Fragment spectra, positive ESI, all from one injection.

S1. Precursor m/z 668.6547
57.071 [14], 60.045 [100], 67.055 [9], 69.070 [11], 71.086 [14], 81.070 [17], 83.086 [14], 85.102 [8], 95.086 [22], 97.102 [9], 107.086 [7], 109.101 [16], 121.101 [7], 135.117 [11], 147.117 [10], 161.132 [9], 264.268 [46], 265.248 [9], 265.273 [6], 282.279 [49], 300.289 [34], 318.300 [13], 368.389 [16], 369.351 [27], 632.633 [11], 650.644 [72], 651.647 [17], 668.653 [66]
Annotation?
Likely the lipid Cer 42:0;O3 (C42H85NO4, [M+H]+). tR 16.8 min.

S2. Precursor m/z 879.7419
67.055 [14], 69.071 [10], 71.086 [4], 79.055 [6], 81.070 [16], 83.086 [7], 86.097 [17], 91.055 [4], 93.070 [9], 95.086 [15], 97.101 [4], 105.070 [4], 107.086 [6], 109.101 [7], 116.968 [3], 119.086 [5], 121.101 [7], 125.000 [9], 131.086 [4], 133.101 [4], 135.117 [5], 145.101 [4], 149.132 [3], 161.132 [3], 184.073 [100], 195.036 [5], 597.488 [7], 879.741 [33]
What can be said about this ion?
Fragments with one fitting formula: 135.117 C10H15+, 121.101 C9H13+, 119.086 C9H11+, 109.101 C8H13+, 107.086 C8H11+, 95.086 C7H11+, 93.070 C7H9+, 86.097 C5H12N+, 83.086 C6H11+, 81.070 C6H9+, 79.055 C6H7+, 69.071 C5H9+, 67.055 C5H7+. No confident formula. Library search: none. tR 16.8 min.

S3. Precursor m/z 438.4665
55.055 [1] C4H7+, 57.071 [3] C4H9+, 58.066 [3] C3H8N+, 60.045 [4] C2H6NO+, 69.070 [1], 71.086 [3] C5H11+, 74.060 [1] C3H8NO+, 85.102 [2] C6H13+, 100.076 [14] C5H10NO+, 128.107 [1] C7H14NO+, 338.377 [6], 339.383 [1], 352.394 [7] C24H50N+ loss of C5H10O, 354.372 [2], 438.466 [100] precursor
Which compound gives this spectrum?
Likely formula C29H59NO ([M+H]+, ion C29H60NO+). tR 16.9 min.

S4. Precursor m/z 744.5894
57.071 [75] C4H9+, 59.061 [31], 60.045 [51] C2H6NO+, 67.055 [11] C5H7+, 69.070 [14] C5H9+, 81.070 [22] C6H9+, 83.086 [14] C6H11+, 85.065 [26] C5H9O+, 85.102 [12] C6H13+, 95.086 [22] C7H11+, 97.101 [10] C7H13+, 109.101 [16] C8H13+, 184.073 [41] C5H15NO4P+, 280.263 [30], 283.282 [13], 299.213 [13], 308.294 [31], 310.310 [37], 316.241 [25], 334.250 [67] C21H34O3+•, 337.272 [14], 339.290 [11] C21H39O3+, 418.305 [18], 428.292 [14], 446.303 [100], 464.314 [16] C23H47NO6P+, 726.578 [55], 727.578 [12]
Identity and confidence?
Ion formula probably C42H83NO7P+. The call may need more than this one scan. tR 16.9 min.

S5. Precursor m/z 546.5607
55.055 [3] C4H7+, 57.071 [10] C4H9+, 58.030 [1], 67.055 [3] C5H7+, 69.071 [5] C5H9+, 71.086 [8] C5H11+, 81.070 [4] C6H9+, 83.086 [5] C6H11+, 85.102 [6] C6H13+, 92.019 [1], 92.024 [1], 95.086 [4] C7H11+, 97.101 [2] C7H13+, 100.112 [14] C6H14N+, 109.101 [2] C8H13+, 116.968 [3], 123.117 [1], 195.036 [3], 282.316 [2] C19H40N+, 284.331 [23], 285.335 [2], 293.295 [1], 352.356 [4], 366.373 [3] C24H48NO+, 380.389 [3] C25H50NO+, 394.405 [1] C26H52NO+, 436.453 [1], 546.561 [100] precursor
Annotation?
Likely formula C37H71NO ([M+H]+, ion C37H72NO+). tR 16.9 min.

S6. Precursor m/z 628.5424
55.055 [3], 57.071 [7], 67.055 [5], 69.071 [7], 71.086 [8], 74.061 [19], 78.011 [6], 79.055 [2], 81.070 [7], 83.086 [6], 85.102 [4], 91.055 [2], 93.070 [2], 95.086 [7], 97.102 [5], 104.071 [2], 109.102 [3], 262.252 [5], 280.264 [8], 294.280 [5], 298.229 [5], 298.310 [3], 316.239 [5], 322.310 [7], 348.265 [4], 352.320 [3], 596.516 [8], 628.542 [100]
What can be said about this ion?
Fragments with one fitting formula: 109.102 C8H13+, 104.071 C4H10NO2+, 97.102 C7H13+, 95.086 C7H11+, 93.070 C7H9+, 91.055 C7H7+, 85.102 C6H13+, 83.086 C6H11+, 81.070 C6H9+, 79.055 C6H7+, 74.061 C3H8NO+, 71.086 C5H11+, 69.071 C5H9+, 67.055 C5H7+. No confident formula. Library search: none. tR 16.9 min.

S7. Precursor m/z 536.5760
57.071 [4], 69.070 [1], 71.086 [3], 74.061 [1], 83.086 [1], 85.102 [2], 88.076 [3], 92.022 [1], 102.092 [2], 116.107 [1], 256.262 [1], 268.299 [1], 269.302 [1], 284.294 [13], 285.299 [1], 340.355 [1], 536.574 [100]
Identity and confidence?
Fragments with one fitting formula: 116.107 C6H14NO+, 102.092 C5H12NO+, 88.076 C4H10NO+, 85.102 C6H13+, 83.086 C6H11+, 74.061 C3H8NO+, 71.086 C5H11+, 69.070 C5H9+. No confident formula. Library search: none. tR 16.9 min.

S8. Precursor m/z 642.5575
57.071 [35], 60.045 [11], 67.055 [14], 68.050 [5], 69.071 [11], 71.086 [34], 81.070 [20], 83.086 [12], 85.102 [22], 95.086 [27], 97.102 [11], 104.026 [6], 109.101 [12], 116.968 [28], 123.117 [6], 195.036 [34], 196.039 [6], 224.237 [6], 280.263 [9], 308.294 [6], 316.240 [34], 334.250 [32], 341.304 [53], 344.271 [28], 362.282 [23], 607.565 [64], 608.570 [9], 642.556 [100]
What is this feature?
Fragments with one fitting formula: 123.117 C9H15+, 109.101 C8H13+, 97.102 C7H13+, 95.086 C7H11+, 85.102 C6H13+, 83.086 C6H11+, 81.070 C6H9+, 71.086 C5H11+, 68.050 C4H6N+, 67.055 C5H7+. No confident formula. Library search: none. tR 16.9 min.

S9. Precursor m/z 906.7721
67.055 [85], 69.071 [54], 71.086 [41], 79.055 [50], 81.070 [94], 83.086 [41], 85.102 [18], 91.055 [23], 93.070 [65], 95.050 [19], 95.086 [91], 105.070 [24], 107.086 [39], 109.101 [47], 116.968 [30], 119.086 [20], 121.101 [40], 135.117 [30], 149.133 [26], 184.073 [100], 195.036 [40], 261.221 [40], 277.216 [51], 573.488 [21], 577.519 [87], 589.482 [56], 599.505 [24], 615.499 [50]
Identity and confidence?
Fragments with one fitting formula: 149.133 C11H17+, 135.117 C10H15+, 121.101 C9H13+, 119.086 C9H11+, 109.101 C8H13+, 107.086 C8H11+, 105.070 C8H9+, 95.086 C7H11+, 95.050 C6H7O+, 93.070 C7H9+, 91.055 C7H7+, 85.102 C6H13+, 83.086 C6H11+, 81.070 C6H9+, 79.055 C6H7+, 71.086 C5H11+, 69.071 C5H9+, 67.055 C5H7+. No confident formula. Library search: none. tR 16.9 min.

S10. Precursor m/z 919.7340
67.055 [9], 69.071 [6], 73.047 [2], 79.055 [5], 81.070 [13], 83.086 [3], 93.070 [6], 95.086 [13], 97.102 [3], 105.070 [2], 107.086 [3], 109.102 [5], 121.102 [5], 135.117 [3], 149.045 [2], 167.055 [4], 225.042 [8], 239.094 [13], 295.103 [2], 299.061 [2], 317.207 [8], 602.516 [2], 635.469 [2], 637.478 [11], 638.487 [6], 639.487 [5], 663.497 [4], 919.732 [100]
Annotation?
Fragments with one fitting formula: 149.045 C5H9O5+, 135.117 C10H15+, 121.102 C9H13+, 109.102 C8H13+, 107.086 C8H11+, 105.070 C8H9+, 97.102 C7H13+, 95.086 C7H11+, 93.070 C7H9+, 83.086 C6H11+, 81.070 C6H9+, 79.055 C6H7+. No confident formula. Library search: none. tR 16.9 min.

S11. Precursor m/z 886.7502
67.055 [63] C5H7+, 69.071 [34] C5H9+, 71.086 [22] C5H11+, 79.055 [35] C6H7+, 81.070 [87] C6H9+, 83.086 [26] C6H11+, 91.055 [26] C7H7+, 93.070 [50] C7H9+, 95.049 [16] C6H7O+, 95.086 [71] C7H11+, 105.070 [25] C8H9+, 107.086 [37] C8H11+, 109.101 [39] C8H13+, 119.086 [19] C9H11+, 121.101 [31] C9H13+, 123.117 [16] C9H15+, 131.085 [16] C10H11+, 133.101 [22] C10H13+, 135.117 [16] C10H15+, 147.117 [15] C11H15+, 151.112 [20] C10H15O+, 161.132 [15] C12H17+, 184.073 [17] C9H12O4+•, 277.216 [66], 575.503 [69] C37H67O4+, 587.464 [14], 589.483 [69] C37H65O5+, 613.482 [100]
Annotation?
Ion formula probably C55H100NO7+. Class: Glycerolipids. tR 17.0 min.

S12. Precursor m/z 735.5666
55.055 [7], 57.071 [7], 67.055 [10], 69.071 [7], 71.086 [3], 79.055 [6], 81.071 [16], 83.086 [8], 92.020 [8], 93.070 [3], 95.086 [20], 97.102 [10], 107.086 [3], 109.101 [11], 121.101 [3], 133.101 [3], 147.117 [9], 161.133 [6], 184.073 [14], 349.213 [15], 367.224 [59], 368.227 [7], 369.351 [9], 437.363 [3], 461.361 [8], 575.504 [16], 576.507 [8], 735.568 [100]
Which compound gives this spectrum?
Fragments with one fitting formula: 161.133 C12H17+, 147.117 C11H15+, 133.101 C10H13+, 109.101 C8H13+, 107.086 C8H11+, 97.102 C7H13+, 95.086 C7H11+, 93.070 C7H9+, 83.086 C6H11+, 81.071 C6H9+, 79.055 C6H7+, 71.086 C5H11+, 69.071 C5H9+, 67.055 C5H7+. No confident formula. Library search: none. tR 17.0 min.

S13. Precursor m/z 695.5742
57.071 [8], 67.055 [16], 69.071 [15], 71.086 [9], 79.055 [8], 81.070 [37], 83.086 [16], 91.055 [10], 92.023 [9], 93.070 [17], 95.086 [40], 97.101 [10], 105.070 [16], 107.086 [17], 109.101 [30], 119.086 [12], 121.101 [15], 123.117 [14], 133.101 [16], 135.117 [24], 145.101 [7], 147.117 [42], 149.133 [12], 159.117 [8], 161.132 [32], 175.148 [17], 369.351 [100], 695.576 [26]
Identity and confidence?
Fragments with one fitting formula: 149.133 C11H17+, 135.117 C10H15+, 133.101 C10H13+, 123.117 C9H15+, 121.101 C9H13+, 119.086 C9H11+, 109.101 C8H13+, 107.086 C8H11+, 105.070 C8H9+, 97.101 C7H13+, 95.086 C7H11+, 93.070 C7H9+, 91.055 C7H7+, 83.086 C6H11+, 81.070 C6H9+, 79.055 C6H7+, 71.086 C5H11+, 69.071 C5H9+. No confident formula. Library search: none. tR 17.0 min.

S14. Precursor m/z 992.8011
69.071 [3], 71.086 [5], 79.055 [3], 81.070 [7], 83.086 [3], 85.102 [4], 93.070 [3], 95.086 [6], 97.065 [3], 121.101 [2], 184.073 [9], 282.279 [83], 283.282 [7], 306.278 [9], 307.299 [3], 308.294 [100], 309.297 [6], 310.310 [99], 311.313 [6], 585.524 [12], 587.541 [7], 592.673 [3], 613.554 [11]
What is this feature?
Fragments with one fitting formula: 95.086 C7H11+, 81.070 C6H9+, 71.086 C5H11+. No confident formula. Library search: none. tR 17.0 min.

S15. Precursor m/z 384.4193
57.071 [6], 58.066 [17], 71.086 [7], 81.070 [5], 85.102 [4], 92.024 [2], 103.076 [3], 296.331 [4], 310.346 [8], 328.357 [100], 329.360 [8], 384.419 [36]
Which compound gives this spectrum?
Ion formula C25H54NO+; adduct and structure open. tR 17.0 min.

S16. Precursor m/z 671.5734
67.055 [16] C5H7+, 69.071 [15] C5H9+, 71.086 [12] C5H11+, 81.070 [37] C6H9+, 83.086 [15] C6H11+, 93.070 [14] C7H9+, 95.086 [39] C7H11+, 97.102 [10] C7H13+, 105.070 [14] C8H9+, 107.086 [16] C8H11+, 109.101 [33] C8H13+, 111.117 [9] C8H15+, 119.086 [14] C9H11+, 121.101 [19] C9H13+, 123.117 [14] C9H15+, 133.101 [14] C10H13+, 135.117 [27] C10H15+, 147.117 [42] C11H15+, 149.132 [17] C11H17+, 161.132 [33] C12H17+, 175.148 [17] C13H19+, 189.163 [10] C14H21+, 215.180 [9] C16H23+, 243.210 [9], 303.231 [18], 369.351 [100], 370.353 [10], 671.575 [21] precursor
Which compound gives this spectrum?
Ion formula probably C47H75O2+. tR 17.0 min.

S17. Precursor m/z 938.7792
67.055 [69] C5H7+, 69.071 [45] C5H9+, 71.086 [25] C5H11+, 79.055 [40] C6H7+, 81.070 [89] C6H9+, 83.086 [36] C6H11+, 91.055 [37] C7H7+, 93.070 [40] C7H9+, 95.086 [84] C7H11+, 97.102 [28] C7H13+, 105.070 [23] C8H9+, 107.086 [27] C8H11+, 109.101 [46] C8H13+, 117.070 [20] C9H9+, 119.086 [21] C9H11+, 121.101 [30] C9H13+, 129.070 [21] C10H9+, 131.085 [26] C10H11+, 133.101 [20] C10H13+, 135.117 [28] C10H15+, 264.268 [34], 267.210 [19], 285.221 [19], 575.506 [22] C37H67O4+, 577.518 [100] C35H70NaO4+, 601.519 [39], 850.662 [23], 903.734 [43]
What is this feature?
Ion formula probably C57H105NNaO7+. This ion alone may not settle the call. tR 17.0 min.

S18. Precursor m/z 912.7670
67.055 [74] C5H7+, 69.071 [43] C5H9+, 71.086 [19] C5H11+, 79.055 [38] C6H7+, 81.070 [100] C6H9+, 83.086 [37] C6H11+, 91.055 [30] C7H7+, 93.070 [52] C7H9+, 95.086 [93] C7H11+, 97.102 [24] C7H13+, 105.070 [26] C8H9+, 107.086 [35] C8H11+, 109.101 [44] C8H13+, 119.086 [22] C9H11+, 121.101 [30] C9H13+, 123.117 [19] C9H15+, 131.085 [28] C10H11+, 135.117 [28] C10H15+, 277.215 [19], 575.502 [33], 577.518 [20], 599.506 [19] C39H67O4+, 601.519 [52] C39H69O4+, 613.481 [52], 615.498 [46], 823.643 [32], 824.645 [30], 877.729 [27] C57H97O6+ loss of H2O + NH3
What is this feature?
Ion formula probably C57H102NO7+. tR 17.0 min.

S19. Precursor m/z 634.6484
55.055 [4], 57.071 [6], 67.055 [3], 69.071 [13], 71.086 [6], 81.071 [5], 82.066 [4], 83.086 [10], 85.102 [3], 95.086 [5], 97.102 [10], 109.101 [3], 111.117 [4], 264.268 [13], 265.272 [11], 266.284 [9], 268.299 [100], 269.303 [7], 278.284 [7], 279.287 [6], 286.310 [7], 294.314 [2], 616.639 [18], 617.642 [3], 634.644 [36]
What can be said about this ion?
Ion formula C42H84NO2+; adduct and structure open. tR 17.0 min.

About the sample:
Organism or sample type: Homo sapiens
Instrument: Q-Exactive MS
Study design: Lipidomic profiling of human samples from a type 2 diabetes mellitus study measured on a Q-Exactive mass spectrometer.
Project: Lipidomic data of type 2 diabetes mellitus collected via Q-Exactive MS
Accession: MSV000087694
